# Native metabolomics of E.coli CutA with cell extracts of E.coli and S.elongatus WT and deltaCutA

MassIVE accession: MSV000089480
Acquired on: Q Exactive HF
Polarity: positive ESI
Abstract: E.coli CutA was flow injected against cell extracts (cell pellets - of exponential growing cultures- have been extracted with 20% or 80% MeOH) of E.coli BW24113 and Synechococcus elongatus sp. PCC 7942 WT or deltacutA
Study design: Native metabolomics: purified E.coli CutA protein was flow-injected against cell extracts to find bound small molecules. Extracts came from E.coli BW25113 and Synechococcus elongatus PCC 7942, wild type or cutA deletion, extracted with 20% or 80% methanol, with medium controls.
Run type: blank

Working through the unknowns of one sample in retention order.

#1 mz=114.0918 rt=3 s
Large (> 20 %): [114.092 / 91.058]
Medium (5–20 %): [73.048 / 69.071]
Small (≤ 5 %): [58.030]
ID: Ion formula C6H12NO+; adduct and structure open.

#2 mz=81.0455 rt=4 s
Large (> 20 %): [81.045 [C4H5N2+ (precursor)] / 79.055 / 54.035 [C3H4N+ (HCN lost)]]
Medium (5–20 %): [53.039]
Small (≤ 5 %): [65.039]
ID: Likely formula C4H4N2 ([M+H]+, ion C4H5N2+).
Structure candidates for C4H4N2 [M+H]+, most likely first: 0.15 Pyrazine, c1cnccn1; 0.15 Pyrimidine, c1cncnc1; 0.05 Pyridazine, c1ccnnc1; 0.65 not listed

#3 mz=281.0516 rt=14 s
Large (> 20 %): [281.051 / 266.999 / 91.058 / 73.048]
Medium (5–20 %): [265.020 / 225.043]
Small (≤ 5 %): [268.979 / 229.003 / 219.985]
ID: Likely siloxane background ion.

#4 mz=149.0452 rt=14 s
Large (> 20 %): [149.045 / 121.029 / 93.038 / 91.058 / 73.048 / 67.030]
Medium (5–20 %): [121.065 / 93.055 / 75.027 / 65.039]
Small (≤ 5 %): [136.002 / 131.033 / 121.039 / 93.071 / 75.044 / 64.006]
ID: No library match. No formula scored well. By mass alone: 93.055 C3H9O3+.

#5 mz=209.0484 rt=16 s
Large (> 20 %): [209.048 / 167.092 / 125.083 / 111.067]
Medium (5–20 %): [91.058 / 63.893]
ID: Likely siloxane background ion. A better scan would help confirm this.

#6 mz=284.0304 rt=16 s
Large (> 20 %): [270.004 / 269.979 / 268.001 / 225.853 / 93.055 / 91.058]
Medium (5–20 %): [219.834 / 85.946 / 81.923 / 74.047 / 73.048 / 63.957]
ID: Likely inorganic or metal-containing ion. A better scan would help confirm this.

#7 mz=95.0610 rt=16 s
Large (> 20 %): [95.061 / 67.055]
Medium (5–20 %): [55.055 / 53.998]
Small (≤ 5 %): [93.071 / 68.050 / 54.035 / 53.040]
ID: Likely formula C5H6N2 ([M+H]+, ion C5H7N2+).

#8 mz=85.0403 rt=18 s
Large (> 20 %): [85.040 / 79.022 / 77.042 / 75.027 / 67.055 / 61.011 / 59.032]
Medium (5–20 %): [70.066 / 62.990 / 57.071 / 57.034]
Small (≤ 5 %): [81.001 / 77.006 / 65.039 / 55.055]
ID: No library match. No formula scored well.
